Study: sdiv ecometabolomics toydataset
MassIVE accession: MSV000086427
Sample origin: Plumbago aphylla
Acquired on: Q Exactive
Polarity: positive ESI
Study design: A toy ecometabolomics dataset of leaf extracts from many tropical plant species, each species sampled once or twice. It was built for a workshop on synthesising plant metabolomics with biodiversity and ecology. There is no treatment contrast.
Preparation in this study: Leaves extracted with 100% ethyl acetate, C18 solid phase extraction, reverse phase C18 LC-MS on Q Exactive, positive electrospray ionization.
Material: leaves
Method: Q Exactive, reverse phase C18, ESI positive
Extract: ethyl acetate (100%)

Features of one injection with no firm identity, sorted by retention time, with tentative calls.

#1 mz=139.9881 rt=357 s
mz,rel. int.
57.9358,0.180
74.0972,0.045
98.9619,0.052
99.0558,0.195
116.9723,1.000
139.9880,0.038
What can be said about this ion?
Likely inorganic or metal-containing ion. A better scan would help confirm this.

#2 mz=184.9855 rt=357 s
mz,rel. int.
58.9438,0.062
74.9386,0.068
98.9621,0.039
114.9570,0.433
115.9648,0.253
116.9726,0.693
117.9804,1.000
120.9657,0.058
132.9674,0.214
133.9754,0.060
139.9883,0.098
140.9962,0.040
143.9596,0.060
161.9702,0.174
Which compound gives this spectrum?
Likely inorganic or metal-containing ion.

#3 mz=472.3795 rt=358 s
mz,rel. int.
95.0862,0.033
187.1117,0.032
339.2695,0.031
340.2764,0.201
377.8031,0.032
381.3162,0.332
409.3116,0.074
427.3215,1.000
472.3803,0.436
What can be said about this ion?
Tentative composition C30H50NO3+.
Annotated peaks: 340.2764: C24H36O+• | 381.3162: C27H41O+ (C3H9NO2 lost) | 409.3116: C28H41O2+ (C2H9NO lost) | 427.3215: C28H43O3+ (C2H7N lost) | 472.3803: C30H50NO3+ (precursor)

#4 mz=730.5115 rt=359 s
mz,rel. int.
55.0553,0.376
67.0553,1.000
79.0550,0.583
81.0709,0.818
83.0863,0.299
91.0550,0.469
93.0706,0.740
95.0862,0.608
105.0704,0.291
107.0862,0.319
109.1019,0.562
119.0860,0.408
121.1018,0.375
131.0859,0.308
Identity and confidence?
Tentative composition C39H72NO11+.
Annotated peaks: 55.0553: C4H7+ | 67.0553: C5H7+ | 79.0550: C6H7+ | 81.0709: C6H9+ | 83.0863: C6H11+ | 91.0550: C7H7+ | 93.0706: C7H9+ | 95.0862: C7H11+ | 105.0704: C8H9+ | 107.0862: C8H11+ | 109.1019: C8H13+ | 119.0860: C9H11+ | 121.1018: C9H13+ | 131.0859: C10H11+

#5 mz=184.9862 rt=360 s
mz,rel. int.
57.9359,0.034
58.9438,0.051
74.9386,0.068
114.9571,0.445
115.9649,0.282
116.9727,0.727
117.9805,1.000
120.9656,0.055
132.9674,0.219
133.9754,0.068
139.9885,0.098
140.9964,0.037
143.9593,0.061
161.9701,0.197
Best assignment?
Likely inorganic or metal-containing ion.

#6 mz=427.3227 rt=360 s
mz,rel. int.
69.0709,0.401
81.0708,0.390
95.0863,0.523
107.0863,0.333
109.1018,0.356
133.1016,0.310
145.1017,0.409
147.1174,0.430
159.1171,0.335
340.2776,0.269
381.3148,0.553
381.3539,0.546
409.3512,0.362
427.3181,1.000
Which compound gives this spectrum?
Fragments with one fitting formula: 159.1171 C12H15+, 147.1174 C11H15+, 145.1017 C11H13+, 109.1018 C8H13+, 107.0863 C8H11+, 95.0863 C7H11+, 81.0708 C6H9+, 69.0709 C5H9+.

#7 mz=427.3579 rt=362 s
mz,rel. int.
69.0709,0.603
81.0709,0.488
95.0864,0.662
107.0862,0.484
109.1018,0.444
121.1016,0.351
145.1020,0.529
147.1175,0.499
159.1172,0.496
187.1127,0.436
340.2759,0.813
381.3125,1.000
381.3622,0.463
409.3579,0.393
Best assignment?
Tentative composition C29H47O2+.
Annotated peaks: 69.0709: C5H9+ | 81.0709: C6H9+ | 95.0864: C7H11+ | 107.0862: C8H11+ | 109.1018: C8H13+ | 121.1016: C9H13+ | 145.1020: C11H13+ | 147.1175: C11H15+ | 159.1172: C12H15+ | 187.1127: C13H15O+ | 340.2759: C24H36O+•

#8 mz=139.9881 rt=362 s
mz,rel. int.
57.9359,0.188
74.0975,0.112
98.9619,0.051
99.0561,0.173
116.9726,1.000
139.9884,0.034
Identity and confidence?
Likely inorganic or metal-containing ion. A better scan would help confirm this.

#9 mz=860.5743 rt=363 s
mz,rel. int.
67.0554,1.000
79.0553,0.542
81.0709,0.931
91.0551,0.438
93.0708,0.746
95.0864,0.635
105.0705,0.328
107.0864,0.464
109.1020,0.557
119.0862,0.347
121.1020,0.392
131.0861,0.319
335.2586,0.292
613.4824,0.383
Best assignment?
Fragments with one fitting formula: 131.0861 C10H11+, 121.1020 C9H13+, 119.0862 C9H11+, 109.1020 C8H13+, 107.0864 C8H11+, 105.0705 C8H9+, 95.0864 C7H11+, 93.0708 C7H9+, 91.0551 C7H7+, 81.0709 C6H9+, 79.0553 C6H7+, 67.0554 C5H7+.

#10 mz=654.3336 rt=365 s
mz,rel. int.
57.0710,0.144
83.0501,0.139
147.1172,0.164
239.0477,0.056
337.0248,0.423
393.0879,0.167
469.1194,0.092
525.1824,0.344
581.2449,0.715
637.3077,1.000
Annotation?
Tentatively CC(C)(C)c1ccc(OP2(=O)OCC3(CO2)COP(=O)(Oc2ccc(C(C)(C)C)cc2C(C)(C)C)OC3)c(C(C)(C)C)c1 (C33H50O8P2, [M+NH4]+).
Ranked candidates for C33H50O8P2 [M+NH4]+: 51% CC(C)(C)c1ccc(OP2(=O)OCC3(CO2)COP(=O)(Oc2ccc(C(C)(C)C)cc2C(C)(C)C)OC3)c(C(C)(C)C)c1 | 49% something else
Annotated peaks: 57.0710: C4H9+ | 83.0501: C5H7O+ | 147.1172: C11H15+ | 239.0477: C11H12O4P+ | 337.0248: C11H15O8P2+ | 393.0879: C15H23O8P2+ | 469.1194: C21H27O8P2+ (C12H27N lost) | 525.1824: C25H35O8P2+ (C8H19N lost) | 581.2449: C29H43O8P2+ (C4H11N lost) | 637.3077: C33H51O8P2+ (NH3 lost)

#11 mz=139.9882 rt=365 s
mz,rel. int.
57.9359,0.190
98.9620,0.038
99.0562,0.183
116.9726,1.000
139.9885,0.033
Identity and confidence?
Likely inorganic or metal-containing ion. A better scan would help confirm this.

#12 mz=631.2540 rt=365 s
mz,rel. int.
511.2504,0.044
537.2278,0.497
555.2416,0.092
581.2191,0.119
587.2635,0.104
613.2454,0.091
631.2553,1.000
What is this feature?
Tentative composition C35H36N4NaO6+. Another ion of the same compound would help confirm this.
Annotated peaks: 587.2635: C34H36N4NaO4+ (CO2 lost) | 613.2454: C35H34N4NaO5+ (H2O lost) | 631.2553: C35H36N4NaO6+ (precursor)

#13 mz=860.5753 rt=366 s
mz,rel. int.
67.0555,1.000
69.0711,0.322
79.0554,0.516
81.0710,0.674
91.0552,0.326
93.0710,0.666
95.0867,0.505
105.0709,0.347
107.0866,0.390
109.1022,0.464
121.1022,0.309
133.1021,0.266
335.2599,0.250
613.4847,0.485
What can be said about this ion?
Fragments with one fitting formula: 121.1022 C9H13+, 109.1022 C8H13+, 107.0866 C8H11+, 105.0709 C8H9+, 95.0867 C7H11+, 93.0710 C7H9+, 91.0552 C7H7+, 81.0710 C6H9+, 79.0554 C6H7+, 69.0711 C5H9+, 67.0555 C5H7+.

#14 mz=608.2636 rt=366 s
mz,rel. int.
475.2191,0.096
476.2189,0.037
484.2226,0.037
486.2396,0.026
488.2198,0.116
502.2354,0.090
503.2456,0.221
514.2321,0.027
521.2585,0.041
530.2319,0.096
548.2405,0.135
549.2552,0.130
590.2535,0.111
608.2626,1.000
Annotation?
Tentative formulas, best first: C30H43NO10P+ 0.79. The first would be C30H42NO10P as [M+H]+. If C30H43NO10P+: peaks explained: 590.2535 C30H41NO9P+, 548.2405 C28H39NO8P+, 530.2319 C28H37NO7P+, 502.2354 C27H37NO6P+, 488.2198 C26H35NO6P+. Precursor loses H2O to 590.2535.

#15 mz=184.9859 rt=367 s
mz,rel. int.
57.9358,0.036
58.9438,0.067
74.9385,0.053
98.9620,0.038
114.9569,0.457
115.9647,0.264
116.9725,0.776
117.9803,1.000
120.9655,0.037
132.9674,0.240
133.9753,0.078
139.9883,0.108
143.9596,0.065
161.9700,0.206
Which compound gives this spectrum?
Likely inorganic or metal-containing ion.

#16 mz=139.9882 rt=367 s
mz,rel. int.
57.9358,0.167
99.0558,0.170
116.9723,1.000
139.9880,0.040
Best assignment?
Likely inorganic or metal-containing ion. A better scan would help confirm this.

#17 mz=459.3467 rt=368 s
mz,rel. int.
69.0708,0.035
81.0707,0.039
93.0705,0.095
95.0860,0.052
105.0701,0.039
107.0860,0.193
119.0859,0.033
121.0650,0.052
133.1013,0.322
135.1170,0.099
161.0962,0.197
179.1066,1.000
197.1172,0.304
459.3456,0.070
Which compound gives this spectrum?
Tentative composition C29H47O4+.
Annotated peaks: 93.0705: C7H9+ | 95.0860: C7H11+ | 107.0860: C8H11+ | 121.0650: C8H9O+ | 135.1170: C10H15+ | 161.0962: C11H13O+ | 179.1066: C11H15O2+ | 197.1172: C11H17O3+ | 459.3456: C29H47O4+ (precursor)

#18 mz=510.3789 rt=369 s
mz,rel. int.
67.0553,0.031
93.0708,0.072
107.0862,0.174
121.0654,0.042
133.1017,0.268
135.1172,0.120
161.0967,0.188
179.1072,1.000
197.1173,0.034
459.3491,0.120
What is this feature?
Ion C29H52NO6+, likely [M+NH4]+ of C29H48O6; structure open.
Annotated peaks: 93.0708: C7H9+ | 107.0862: C8H11+ | 121.0654: C8H9O+ | 135.1172: C10H15+ | 161.0967: C11H13O+ | 179.1072: C11H15O2+

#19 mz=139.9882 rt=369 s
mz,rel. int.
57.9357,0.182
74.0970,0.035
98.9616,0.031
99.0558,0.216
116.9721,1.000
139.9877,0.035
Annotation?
Likely inorganic or metal-containing ion. A better scan would help confirm this.

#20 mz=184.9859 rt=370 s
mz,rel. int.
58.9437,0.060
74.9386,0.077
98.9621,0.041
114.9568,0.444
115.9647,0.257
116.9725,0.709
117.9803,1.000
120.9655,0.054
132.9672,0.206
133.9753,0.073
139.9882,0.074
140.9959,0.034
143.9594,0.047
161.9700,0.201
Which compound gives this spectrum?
Likely inorganic or metal-containing ion.

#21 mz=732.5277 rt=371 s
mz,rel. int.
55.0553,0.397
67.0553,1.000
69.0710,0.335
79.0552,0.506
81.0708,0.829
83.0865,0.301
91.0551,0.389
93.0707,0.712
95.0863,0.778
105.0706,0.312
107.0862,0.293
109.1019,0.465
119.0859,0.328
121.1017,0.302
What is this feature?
Tentative formulas, best first: C39H74NO11+ 0.22. Fragments with one fitting formula: 121.1017 C9H13+, 119.0859 C9H11+, 109.1019 C8H13+, 107.0862 C8H11+, 105.0706 C8H9+, 95.0863 C7H11+, 93.0707 C7H9+, 91.0551 C7H7+, 83.0865 C6H11+, 81.0708 C6H9+, 79.0552 C6H7+, 69.0710 C5H9+, 67.0553 C5H7+, 55.0553 C4H7+.

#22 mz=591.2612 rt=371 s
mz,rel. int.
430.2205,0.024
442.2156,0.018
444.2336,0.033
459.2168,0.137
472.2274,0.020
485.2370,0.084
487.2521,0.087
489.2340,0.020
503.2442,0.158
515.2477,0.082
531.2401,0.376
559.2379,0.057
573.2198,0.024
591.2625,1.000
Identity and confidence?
Precursor loses CH4O to 559.2379, C2H4O2 to 531.2401.

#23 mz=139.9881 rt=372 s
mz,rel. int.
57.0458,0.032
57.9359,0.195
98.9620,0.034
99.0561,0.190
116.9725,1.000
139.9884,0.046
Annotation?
Likely inorganic or metal-containing ion. A better scan would help confirm this.

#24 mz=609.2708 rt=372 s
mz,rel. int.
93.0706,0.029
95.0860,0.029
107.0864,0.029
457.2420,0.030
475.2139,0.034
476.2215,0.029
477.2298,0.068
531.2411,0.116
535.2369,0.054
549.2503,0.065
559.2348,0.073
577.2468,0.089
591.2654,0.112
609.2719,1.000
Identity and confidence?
Tentative composition C35H37N4O6+. Likely class: Tetrapyrroles and derivatives.
Annotated peaks: 93.0706: C7H9+ | 95.0860: C7H11+ | 107.0864: C8H11+ | 531.2411: C33H31N4O3+ (C2H6O3 lost) | 535.2369: C32H31N4O4+ (C3H6O2 lost) | 549.2503: C33H33N4O4+ (C2H4O2 lost) | 559.2348: C34H31N4O4+ (CH6O2 lost) | 577.2468: C34H33N4O5+ (CH4O lost) | 591.2654: C35H35N4O5+ (H2O lost) | 609.2719: C35H37N4O6+ (precursor)

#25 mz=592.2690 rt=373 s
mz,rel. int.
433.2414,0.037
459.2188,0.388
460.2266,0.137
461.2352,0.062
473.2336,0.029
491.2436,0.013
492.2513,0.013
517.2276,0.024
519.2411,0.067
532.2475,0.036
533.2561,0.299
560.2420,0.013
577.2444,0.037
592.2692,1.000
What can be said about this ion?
Tentative formulas, best first: C37H38NO6+ 0.18. Precursor loses C5H8O4 to 460.2266.

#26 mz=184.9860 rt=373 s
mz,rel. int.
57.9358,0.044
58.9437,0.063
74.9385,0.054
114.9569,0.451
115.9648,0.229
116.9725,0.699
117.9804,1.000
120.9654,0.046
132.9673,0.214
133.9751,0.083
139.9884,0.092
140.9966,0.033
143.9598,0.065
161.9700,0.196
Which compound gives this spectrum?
Likely inorganic or metal-containing ion.

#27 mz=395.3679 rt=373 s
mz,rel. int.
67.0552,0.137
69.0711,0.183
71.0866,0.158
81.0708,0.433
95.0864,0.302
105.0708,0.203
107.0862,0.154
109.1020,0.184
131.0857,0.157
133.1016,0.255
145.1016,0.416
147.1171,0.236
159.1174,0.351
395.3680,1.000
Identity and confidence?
Ion C29H47+, likely [M+H-2H2O]+ of C29H50O2; structure open. Likely class: Steroids and steroid derivatives.
Annotated peaks: 67.0552: C5H7+ | 69.0711: C5H9+ | 71.0866: C5H11+ | 81.0708: C6H9+ | 95.0864: C7H11+ | 105.0708: C8H9+ | 107.0862: C8H11+ | 109.1020: C8H13+ | 131.0857: C10H11+ | 145.1016: C11H13+ | 147.1171: C11H15+ | 159.1174: C12H15+ | 395.3680: C29H47+ (precursor)

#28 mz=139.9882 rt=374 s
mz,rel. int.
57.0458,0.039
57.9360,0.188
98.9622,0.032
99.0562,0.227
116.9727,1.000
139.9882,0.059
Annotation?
Likely inorganic or metal-containing ion. A better scan would help confirm this.

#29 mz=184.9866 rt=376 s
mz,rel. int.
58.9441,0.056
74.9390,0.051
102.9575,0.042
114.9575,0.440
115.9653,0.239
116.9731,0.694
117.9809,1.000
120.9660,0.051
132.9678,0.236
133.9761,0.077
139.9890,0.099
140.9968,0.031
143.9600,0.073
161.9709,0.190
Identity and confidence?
Likely inorganic or metal-containing ion.
